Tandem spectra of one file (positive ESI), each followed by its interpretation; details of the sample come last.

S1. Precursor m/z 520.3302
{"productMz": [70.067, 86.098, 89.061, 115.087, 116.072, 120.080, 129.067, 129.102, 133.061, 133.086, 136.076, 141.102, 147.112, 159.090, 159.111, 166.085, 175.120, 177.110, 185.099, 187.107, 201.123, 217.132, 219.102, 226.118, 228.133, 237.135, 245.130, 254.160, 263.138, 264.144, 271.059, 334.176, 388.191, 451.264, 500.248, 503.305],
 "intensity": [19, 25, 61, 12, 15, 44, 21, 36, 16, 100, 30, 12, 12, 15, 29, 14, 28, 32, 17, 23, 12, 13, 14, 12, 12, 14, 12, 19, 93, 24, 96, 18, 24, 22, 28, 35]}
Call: Ion formula probably C22H50NO12+. Observed at 223 s.

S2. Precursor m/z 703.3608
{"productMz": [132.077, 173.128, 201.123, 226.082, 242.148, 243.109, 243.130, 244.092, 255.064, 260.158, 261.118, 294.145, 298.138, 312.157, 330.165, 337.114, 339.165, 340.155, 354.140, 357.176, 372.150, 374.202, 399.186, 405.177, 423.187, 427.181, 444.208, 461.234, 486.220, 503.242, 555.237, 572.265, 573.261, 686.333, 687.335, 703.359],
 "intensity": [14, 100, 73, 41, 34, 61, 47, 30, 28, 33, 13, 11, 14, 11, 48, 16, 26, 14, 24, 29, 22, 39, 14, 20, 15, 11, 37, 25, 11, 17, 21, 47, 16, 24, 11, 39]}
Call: Ion formula probably C32H52N6NaO10+. This ion alone may not settle the call. Observed at 209 s.
Peak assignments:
- 132.077 C4H10N3O2+
- 243.130 C6H19N4O6+
- 260.158 C9H23N3NaO4+
- 555.237 C21H36N6NaO10+
- 572.265 C29H38N3O9+
- 703.359 C32H52N6NaO10+ precursor

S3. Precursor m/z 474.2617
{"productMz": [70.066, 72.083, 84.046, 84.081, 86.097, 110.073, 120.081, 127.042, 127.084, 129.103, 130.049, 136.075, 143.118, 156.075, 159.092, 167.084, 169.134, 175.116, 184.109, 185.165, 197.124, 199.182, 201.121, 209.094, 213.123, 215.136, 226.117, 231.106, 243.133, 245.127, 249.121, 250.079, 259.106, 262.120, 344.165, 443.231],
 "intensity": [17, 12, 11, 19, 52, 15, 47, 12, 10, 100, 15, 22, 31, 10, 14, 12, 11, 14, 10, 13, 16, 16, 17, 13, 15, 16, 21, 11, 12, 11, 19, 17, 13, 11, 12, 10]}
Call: Fragments with one fitting formula: 159.092 C10H11N2+, 120.081 C8H10N+, 86.097 C5H12N+, 84.081 C5H10N+, 70.066 C4H8N+. Observed at 220 s.

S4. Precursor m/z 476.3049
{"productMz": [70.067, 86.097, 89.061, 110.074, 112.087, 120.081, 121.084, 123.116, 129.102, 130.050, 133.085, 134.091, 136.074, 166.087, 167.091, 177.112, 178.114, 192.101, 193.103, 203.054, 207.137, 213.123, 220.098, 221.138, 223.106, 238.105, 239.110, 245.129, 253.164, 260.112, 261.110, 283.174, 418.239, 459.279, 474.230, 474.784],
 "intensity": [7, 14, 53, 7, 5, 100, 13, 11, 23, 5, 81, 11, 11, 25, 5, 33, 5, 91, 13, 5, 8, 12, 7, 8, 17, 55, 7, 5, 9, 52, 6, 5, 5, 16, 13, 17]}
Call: Ion formula probably C20H46NO11+. Observed at 216 s.
Peak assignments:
- 89.061 C4H9O2+
- 123.116 C9H15+
- 166.087 C9H12NO2+
- 177.112 C8H17O4+
- 192.101 C11H14NO2+
- 220.098 C12H14NO3+
- 221.138 C10H21O5+
- 253.164 C11H25O6+
- 260.112 C11H18NO6+
- 283.174 C12H27O7+
- 459.279 C20H43O11+

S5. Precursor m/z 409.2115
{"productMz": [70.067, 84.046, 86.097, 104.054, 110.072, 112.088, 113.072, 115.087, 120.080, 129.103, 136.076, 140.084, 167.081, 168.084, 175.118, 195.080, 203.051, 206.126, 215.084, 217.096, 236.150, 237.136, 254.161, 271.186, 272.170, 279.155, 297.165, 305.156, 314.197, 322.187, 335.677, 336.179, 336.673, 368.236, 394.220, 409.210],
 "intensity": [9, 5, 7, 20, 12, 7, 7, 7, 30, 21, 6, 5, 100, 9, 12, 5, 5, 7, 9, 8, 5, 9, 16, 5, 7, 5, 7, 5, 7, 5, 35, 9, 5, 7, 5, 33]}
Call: Fragments with one fitting formula: 129.103 C6H13N2O+, 115.087 C5H11N2O+, 113.072 C5H9N2O+, 86.097 C5H12N+. Observed at 207 s.

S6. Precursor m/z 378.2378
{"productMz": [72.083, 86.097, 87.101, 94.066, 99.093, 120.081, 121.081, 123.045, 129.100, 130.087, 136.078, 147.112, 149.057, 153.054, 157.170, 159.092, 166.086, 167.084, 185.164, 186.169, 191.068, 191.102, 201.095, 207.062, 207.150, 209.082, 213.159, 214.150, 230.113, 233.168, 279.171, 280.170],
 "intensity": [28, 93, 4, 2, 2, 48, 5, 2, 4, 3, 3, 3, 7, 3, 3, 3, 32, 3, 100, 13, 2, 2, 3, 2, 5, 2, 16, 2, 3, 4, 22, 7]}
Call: Composition C20H32N3O4+; not identified further. Likely class: Polypeptides. Observed at 237 s.
Peak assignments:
- 86.097 C5H12N+
- 120.081 C8H10N+
- 149.057 C4H9N2O4+
- 166.086 C9H12NO2+
- 207.150 C12H19N2O+
- 213.159 C11H21N2O2+
- 279.171 C15H23N2O3+
- 280.170 C19H22NO+

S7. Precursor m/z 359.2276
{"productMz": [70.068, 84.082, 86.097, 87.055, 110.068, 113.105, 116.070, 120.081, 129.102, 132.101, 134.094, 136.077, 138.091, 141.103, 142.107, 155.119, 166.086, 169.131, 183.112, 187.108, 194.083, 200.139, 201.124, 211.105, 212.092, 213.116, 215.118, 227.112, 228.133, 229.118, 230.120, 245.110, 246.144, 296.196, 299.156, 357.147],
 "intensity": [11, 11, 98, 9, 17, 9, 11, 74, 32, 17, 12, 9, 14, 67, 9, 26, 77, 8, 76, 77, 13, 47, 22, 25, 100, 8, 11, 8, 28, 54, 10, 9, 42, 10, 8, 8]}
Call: C16H31N4O5+; most likely C16H30N4O5 as [M+H]+. No structure assigned. Observed at 207 s.
Ranked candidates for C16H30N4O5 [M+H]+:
- Leu-Asn-Ile, CCC(C)C(NC(=O)C(CC(N)=O)NC(=O)C(N)CC(C)C)C(=O)O: 0.08
- Ile-Asn-Leu, CCC(C)C(N)C(=O)NC(CC(N)=O)C(=O)NC(CC(C)C)C(=O)O: 0.04
- not listed: 0.88
Peak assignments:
- 84.082 C5H10N+
- 86.097 C5H12N+
- 87.055 C3H7N2O+
- 116.070 C5H10NO2+
- 120.081 C8H10N+
- 129.102 C6H13N2O+
- 132.101 C6H14NO2+
- 134.094 C4H12N3O2+
- 138.091 C8H12NO+
- 141.103 C7H13N2O+
- 155.119 C8H15N2O+
- 183.112 C9H15N2O2+
- 187.108 C8H15N2O3+
- 194.083 C13H10N2+•
- 200.139 C9H18N3O2+
- 201.124 C9H17N2O3+
- 211.105 C5H15N4O5+
- 212.092 C10H14NO4+
- 215.118 C13H15N2O+
- 229.118 C10H17N2O4+
- 296.196 C15H26N3O3+

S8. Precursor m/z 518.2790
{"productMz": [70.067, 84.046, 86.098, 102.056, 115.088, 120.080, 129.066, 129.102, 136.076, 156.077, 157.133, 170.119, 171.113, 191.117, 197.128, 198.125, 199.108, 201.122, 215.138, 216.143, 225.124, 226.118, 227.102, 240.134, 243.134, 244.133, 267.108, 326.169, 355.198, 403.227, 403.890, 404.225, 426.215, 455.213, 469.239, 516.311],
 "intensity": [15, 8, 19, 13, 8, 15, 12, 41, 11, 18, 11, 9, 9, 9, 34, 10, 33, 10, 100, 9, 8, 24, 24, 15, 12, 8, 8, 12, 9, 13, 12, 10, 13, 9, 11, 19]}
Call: Fragments with one fitting formula: 170.119 C9H16NO2+, 156.077 C6H10N3O2+, 115.088 C5H11N2O+, 102.056 C4H8NO2+, 86.098 C5H12N+, 84.046 C4H6NO+. Observed at 213 s.

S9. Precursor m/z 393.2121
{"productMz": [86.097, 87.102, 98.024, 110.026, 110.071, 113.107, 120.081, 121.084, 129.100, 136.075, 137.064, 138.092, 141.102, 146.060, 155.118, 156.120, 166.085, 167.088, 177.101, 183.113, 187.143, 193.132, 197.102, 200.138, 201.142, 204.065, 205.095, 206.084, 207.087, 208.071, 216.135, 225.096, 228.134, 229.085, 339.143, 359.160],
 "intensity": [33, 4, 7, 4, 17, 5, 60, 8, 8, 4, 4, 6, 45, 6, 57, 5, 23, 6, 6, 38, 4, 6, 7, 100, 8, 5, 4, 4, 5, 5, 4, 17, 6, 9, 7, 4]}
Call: Composition C19H29N4O5+; not identified further. Likely class: Polypeptides. Observed at 222 s.
Peak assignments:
- 86.097 C5H12N+
- 98.024 C4H4NO2+
- 110.071 C5H8N3+
- 113.107 C6H13N2+
- 120.081 C8H10N+
- 138.092 C8H12NO+
- 141.102 C7H13N2O+
- 146.060 C9H8NO+
- 155.118 C8H15N2O+
- 183.113 C9H15N2O2+
- 204.065 C11H10NO3+
- 207.087 C9H11N4O2+
- 228.134 C10H18N3O3+

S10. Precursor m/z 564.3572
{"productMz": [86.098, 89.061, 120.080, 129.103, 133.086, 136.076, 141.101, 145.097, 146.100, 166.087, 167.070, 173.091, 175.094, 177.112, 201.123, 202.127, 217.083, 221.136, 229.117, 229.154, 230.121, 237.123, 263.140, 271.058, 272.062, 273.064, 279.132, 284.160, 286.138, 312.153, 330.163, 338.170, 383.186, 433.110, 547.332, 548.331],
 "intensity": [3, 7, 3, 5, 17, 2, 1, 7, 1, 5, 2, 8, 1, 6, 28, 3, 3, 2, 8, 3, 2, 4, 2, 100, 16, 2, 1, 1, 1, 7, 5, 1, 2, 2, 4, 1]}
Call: Composition C24H54NO13+; not identified further. This scan alone may not settle the call. Observed at 229 s.

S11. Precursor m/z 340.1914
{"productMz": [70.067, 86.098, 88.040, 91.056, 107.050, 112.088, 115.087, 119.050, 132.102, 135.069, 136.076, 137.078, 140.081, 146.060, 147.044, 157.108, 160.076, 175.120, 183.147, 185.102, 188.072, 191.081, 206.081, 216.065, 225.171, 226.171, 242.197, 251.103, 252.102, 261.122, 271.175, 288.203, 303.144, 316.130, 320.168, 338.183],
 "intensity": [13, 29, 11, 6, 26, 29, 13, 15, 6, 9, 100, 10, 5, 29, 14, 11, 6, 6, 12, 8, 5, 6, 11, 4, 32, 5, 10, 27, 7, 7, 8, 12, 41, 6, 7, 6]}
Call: Fragments with one fitting formula: 115.087 C5H11N2O+, 88.040 C3H6NO2+, 86.098 C5H12N+. Observed at 224 s.

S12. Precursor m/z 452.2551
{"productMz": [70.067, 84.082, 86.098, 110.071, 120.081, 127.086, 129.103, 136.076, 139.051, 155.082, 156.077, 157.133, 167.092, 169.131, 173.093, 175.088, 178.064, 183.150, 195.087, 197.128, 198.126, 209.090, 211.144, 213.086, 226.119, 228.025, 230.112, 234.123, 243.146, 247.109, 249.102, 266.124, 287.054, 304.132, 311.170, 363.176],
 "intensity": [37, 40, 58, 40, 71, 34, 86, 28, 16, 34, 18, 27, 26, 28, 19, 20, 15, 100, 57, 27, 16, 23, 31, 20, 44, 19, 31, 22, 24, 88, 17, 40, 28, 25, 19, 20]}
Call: Fragments with one fitting formula: 120.081 C8H10N+, 84.082 C5H10N+. Observed at 212 s.

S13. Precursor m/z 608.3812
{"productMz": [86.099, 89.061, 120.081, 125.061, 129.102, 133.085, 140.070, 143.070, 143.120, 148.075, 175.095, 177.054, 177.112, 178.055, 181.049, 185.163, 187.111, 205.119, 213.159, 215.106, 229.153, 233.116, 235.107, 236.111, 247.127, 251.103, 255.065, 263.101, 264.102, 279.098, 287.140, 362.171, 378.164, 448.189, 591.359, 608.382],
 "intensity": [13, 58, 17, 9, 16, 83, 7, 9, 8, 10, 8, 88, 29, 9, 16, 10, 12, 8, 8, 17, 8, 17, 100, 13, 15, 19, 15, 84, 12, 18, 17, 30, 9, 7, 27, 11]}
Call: Ion formula probably C26H58NO14+. This scan alone may not settle the call. Observed at 234 s.
Peak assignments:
- 89.061 C4H9O2+
- 125.061 C7H9O2+
- 133.085 C6H13O3+
- 143.070 C7H11O3+
- 177.054 C10H9O3+
- 177.112 C8H17O4+
- 181.049 C9H9O4+
- 187.111 C13H15O+
- 215.106 C14H15O2+
- 233.116 C14H17O3+
- 255.065 C15H11O4+
- 378.164 C12H28NO12+
- 591.359 C26H55O14+
- 608.382 C26H58NO14+ precursor

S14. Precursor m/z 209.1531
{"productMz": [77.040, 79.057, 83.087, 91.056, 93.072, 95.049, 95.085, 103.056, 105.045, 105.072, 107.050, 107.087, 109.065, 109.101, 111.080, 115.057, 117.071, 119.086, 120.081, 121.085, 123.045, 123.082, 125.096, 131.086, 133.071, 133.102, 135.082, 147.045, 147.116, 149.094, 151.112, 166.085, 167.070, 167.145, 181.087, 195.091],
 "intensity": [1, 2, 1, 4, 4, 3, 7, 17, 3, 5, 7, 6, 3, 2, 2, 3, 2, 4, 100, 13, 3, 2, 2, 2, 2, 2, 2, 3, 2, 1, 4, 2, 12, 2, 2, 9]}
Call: Fragments with one fitting formula: 107.050 C7H7O+, 95.085 C7H11+. Observed at 205 s.

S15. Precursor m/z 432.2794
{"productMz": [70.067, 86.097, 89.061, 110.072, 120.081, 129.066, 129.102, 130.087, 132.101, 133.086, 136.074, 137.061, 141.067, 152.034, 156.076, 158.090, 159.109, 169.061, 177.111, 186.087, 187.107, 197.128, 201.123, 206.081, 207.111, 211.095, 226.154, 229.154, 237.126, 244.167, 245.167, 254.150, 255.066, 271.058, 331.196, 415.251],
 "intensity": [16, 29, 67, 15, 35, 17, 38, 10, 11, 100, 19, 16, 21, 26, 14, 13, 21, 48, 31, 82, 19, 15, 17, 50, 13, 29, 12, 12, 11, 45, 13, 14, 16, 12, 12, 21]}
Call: Ion formula probably C18H42NO10+. This scan alone may not settle the call. Observed at 209 s.

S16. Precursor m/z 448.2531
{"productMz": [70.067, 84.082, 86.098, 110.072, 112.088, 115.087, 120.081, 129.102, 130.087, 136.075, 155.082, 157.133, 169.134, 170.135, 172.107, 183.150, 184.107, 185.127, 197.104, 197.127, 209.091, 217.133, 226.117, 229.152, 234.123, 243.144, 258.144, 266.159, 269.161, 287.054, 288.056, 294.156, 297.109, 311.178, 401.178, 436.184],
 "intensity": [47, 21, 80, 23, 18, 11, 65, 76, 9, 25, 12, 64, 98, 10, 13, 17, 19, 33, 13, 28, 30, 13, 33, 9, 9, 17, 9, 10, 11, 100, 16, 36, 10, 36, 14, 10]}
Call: Ion formula probably C20H35N5NaO5+. This ion alone may not settle the call. Observed at 211 s.
Peak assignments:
- 86.098 C5H12N+
- 110.072 C5H8N3+
- 112.088 C5H10N3+
- 115.087 C5H11N2O+
- 120.081 C8H10N+
- 129.102 C6H13N2O+
- 130.087 C6H12NO2+
- 136.075 C8H10NO+
- 155.082 C7H11N2O2+
- 169.134 C9H17N2O+
- 172.107 C5H15N3NaO2+
- 183.150 C10H19N2O+
- 184.107 C6H15N3NaO2+
- 185.127 C7H18N2NaO2+
- 197.104 C8H13N4O2+
- 197.127 C8H18N2NaO2+
- 209.091 C8H14N2NaO3+
- 217.133 C11H18N2NaO+
- 226.117 C8H17N3NaO3+
- 229.152 C9H22N2NaO3+
- 266.159 C10H21N5NaO2+
- 311.178 C19H23N2O2+

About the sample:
Source given for the study: food metagenome
Mass spectrometer: maXis
Study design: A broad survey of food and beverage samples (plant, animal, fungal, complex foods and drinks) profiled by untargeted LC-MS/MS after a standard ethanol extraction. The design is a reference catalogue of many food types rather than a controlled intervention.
Extract: ethanol-water (19:1)
Setting: solid material, frozen
Material: Tempeh_fermented_soybean_product
Food category: food_source_plant
Method: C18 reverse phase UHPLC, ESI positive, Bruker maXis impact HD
Title: GFOP - Food - Beverage - Data set 1
MassIVE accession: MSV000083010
